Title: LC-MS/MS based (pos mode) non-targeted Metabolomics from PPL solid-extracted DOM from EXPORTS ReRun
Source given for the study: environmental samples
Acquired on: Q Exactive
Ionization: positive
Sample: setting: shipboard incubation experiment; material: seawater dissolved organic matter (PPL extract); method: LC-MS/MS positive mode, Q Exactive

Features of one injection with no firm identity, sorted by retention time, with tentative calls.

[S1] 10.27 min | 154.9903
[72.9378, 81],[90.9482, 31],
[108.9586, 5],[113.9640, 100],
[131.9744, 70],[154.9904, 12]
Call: Reads as inorganic or metal-containing ion. (p = 0.80)

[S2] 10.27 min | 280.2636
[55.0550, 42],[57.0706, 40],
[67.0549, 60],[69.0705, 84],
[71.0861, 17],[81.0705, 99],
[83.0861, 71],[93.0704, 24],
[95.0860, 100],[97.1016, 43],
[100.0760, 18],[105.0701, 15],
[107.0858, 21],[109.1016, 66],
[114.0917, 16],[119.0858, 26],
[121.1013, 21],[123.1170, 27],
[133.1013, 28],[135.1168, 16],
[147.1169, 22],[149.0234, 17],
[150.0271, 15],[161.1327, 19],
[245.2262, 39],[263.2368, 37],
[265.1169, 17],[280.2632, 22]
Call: A weak lead: FA 18:2 amide, C18H33NO, [M+H]+. (p = 0.66).
Annotated peaks: 55.0550 C4H7+ | 57.0706 C4H9+ | 67.0549 C5H7+ | 69.0705 C5H9+ | 71.0861 C5H11+ | 81.0705 C6H9+ | 83.0861 C6H11+ | 93.0704 C7H9+ | 95.0860 C7H11+ | 97.1016 C7H13+ | 100.0760 C5H10NO+ | 105.0701 C8H9+ | 107.0858 C8H11+ | 109.1016 C8H13+ | 114.0917 C6H12NO+ | 119.0858 C9H11+ | 121.1013 C9H13+ | 123.1170 C9H15+ | 133.1013 C10H13+ | 135.1168 C10H15+ | 147.1169 C11H15+ | 245.2262 C18H29+ loss of H2O + NH3 | 263.2368 C18H31O+ loss of NH3 | 280.2632 C18H34NO+ precursor

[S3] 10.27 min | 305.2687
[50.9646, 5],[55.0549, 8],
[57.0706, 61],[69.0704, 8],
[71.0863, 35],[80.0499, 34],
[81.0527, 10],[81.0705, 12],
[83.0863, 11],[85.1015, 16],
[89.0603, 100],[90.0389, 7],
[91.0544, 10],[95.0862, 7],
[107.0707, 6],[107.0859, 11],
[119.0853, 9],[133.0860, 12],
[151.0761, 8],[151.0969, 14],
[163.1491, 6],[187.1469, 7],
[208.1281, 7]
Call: Tentatively 2-[2-(2-undecoxyethoxy)ethoxy]ethanol, CCCCCCCCCCCOCCOCCOCCO or a related isomer (C17H36O4, [M+H]+). (p = 0.62).
Candidates for C17H36O4 [M+H]+, with the chance of each: 2-[2-(2-undecoxyethoxy)ethoxy]ethanol, CCCCCCCCCCCOCCOCCOCCO 62% | other 38%
Annotated peaks: 55.0549 C4H7+ | 57.0706 C4H9+ | 69.0704 C5H9+ | 71.0863 C5H11+ | 81.0705 C6H9+ | 83.0863 C6H11+ | 85.1015 C6H13+ | 91.0544 C7H7+ | 95.0862 C7H11+ | 107.0707 C4H11O3+ | 107.0859 C8H11+ | 119.0853 C9H11+ | 151.0969 C6H15O4+ | 163.1491 C12H19+

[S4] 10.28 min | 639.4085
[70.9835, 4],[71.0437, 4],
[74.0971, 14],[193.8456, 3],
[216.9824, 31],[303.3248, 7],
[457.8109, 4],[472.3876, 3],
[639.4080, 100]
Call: The ion is C33H60NaO10+. Another ion of the same compound would help confirm this.

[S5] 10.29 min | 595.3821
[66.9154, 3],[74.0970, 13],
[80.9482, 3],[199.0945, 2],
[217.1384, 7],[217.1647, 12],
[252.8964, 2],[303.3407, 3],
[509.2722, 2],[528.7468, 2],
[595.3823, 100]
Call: The ion is C31H56NaO9+. Another ion of the same compound would help confirm this.

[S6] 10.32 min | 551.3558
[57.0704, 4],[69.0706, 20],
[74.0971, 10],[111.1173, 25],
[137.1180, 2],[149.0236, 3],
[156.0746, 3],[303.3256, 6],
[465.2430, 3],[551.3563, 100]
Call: Ion C29H52NaO8+, likely [M+Na]+ of C29H52O8; structure open. Another ion of the same compound would help confirm this. (p = 0.74).
Annotated peaks: 57.0704 C4H9+ | 69.0706 C5H9+ | 111.1173 C8H15+ | 149.0236 C8H5O3+ | 551.3563 C29H52NaO8+ precursor

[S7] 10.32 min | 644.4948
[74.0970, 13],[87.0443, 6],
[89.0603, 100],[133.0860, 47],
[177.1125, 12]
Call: Tentatively CCCCCCCCCCCCOCCOCCOCCOCCOCCOCCOCCOCCOCCOCCO or a related isomer (C32H66O11, [M+NH4]+). Likely class: Organooxygen compounds. (p = 0.65).
Candidates for C32H66O11 [M+NH4]+, with the chance of each: CCCCCCCCCCCCOCCOCCOCCOCCOCCOCCOCCOCCOCCOCCO 65% | other 35%
Annotated peaks: 87.0443 C4H7O2+ | 89.0603 C4H9O2+ | 133.0860 C6H13O3+ | 177.1125 C8H17O4+

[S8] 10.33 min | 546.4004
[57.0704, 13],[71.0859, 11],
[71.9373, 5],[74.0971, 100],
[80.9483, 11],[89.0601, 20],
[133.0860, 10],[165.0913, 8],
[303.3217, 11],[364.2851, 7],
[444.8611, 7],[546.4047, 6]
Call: Best ion formula, uncertain: C29H56NO8+. This scan alone may not settle the call. (p = 0.84).
Annotated peaks: 57.0704 C4H9+ | 71.0859 C5H11+ | 165.0913 C10H13O2+ | 546.4047 C29H56NO8+ precursor

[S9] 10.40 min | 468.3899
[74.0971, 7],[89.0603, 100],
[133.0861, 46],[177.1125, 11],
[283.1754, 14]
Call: Ion C24H54NO7+, likely [M+NH4]+ of C24H50O7; structure open. (p = 0.83).
Candidates for C24H50O7 [M+NH4]+, with the chance of each: Hexaethylene glycol monododecyl ether, CCCCCCCCCCCCOCCOCCOCCOCCOCCOCCO 38% | CCCCCCCCCCC(C)OCCOCCOCCOCCOCCOCCO (in silico) 5% | other 57%
Annotated peaks: 283.1754 C12H27O7+

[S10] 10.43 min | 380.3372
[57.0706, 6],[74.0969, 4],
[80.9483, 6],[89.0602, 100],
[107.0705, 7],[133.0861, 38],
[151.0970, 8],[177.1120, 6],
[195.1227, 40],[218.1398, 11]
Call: Tentatively 3,6,9,12-Tetraoxatetracosan-1-ol, CCCCCCCCCCCCOCCOCCOCCOCCO or a related isomer (C20H42O5, [M+NH4]+). Likely class: Organooxygen compounds. (p = 0.68).
Candidates for C20H42O5 [M+NH4]+, with the chance of each: 3,6,9,12-Tetraoxatetracosan-1-ol, CCCCCCCCCCCCOCCOCCOCCOCCO 68% | 2-[2-[2-(2-dodecan-2-yloxyethoxy)ethoxy]ethoxy]ethanol, CCCCCCCCCCC(C)OCCOCCOCCOCCO 9% | 2-[2-[2-(2-dodecan-3-yloxyethoxy)ethoxy]ethoxy]ethanol, CCCCCCCCCC(CC)OCCOCCOCCOCCO 6% | other 17%
Annotated peaks: 57.0706 C4H9+ | 107.0705 C4H11O3+ | 151.0970 C6H15O4+ | 195.1227 C8H19O5+

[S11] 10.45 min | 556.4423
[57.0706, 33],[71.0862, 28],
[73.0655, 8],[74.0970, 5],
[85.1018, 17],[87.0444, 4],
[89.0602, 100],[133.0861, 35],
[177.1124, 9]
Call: [M+NH4]+ of C28H58O9; probably Octaethylene glycol monododecyl ether, CCCCCCCCCCCCOCCOCCOCCOCCOCCOCCOCCOCCO or a near isomer. Likely class: Organooxygen compounds. (p = 0.74).
Candidates for C28H58O9 [M+NH4]+, with the chance of each: Octaethylene glycol monododecyl ether, CCCCCCCCCCCCOCCOCCOCCOCCOCCOCCOCCOCCO 74% | other 26%
Annotated peaks: 57.0706 C4H9+ | 71.0862 C5H11+ | 73.0655 C4H9O+ | 85.1018 C6H13+ | 87.0444 C4H7O2+ | 89.0602 C4H9O2+ | 133.0861 C6H13O3+ | 177.1124 C8H17O4+

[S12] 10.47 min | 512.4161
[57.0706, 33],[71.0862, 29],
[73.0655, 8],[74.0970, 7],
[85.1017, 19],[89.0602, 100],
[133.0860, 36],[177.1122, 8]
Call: Tentatively Dodecylheptaglycol, CCCCCCCCCCCCOCCOCCOCCOCCOCCOCCOCCO or a related isomer (C26H54O8, [M+NH4]+). (p = 0.53).
Candidates for C26H54O8 [M+NH4]+, with the chance of each: Dodecylheptaglycol, CCCCCCCCCCCCOCCOCCOCCOCCOCCOCCOCCO 53% | other 47%
Annotated peaks: 57.0706 C4H9+ | 71.0862 C5H11+ | 73.0655 C4H9O+ | 85.1017 C6H13+ | 89.0602 C4H9O2+ | 133.0860 C6H13O3+ | 177.1122 C8H17O4+

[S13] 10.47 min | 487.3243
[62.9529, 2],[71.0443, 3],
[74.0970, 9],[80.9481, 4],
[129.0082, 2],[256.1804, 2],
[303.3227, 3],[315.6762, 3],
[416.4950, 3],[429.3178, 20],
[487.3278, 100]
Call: Best ion formula, uncertain: C24H48NaO8+. This scan alone may not settle the call.

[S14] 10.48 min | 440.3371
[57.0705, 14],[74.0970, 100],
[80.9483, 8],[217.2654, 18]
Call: Best ion formula, uncertain: C25H46NO5+. (p = 0.74).
Candidates, with the chance of each: octadecyl 3,4,5-trihydroxybenzoate, CCCCCCCCCCCCCCCCCCOC(=O)c1cc(O)c(O)c(O)c1 as [M+NH4]+ 7% | Panclicin C, CCCCCCCC(CC1OC(=O)C1CCCCCCCC(C)C)OC(=O)CNC=O as [M+H]+ 5% | other 88%
Annotated peaks: 57.0705 C4H9+ | 74.0970 C4H12N+

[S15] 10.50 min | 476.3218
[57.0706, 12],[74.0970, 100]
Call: Ranked ion formulas (unconfirmed): C24H46NO8+ (52% of fragment height). By mass alone: 74.0970 C4H12N+.
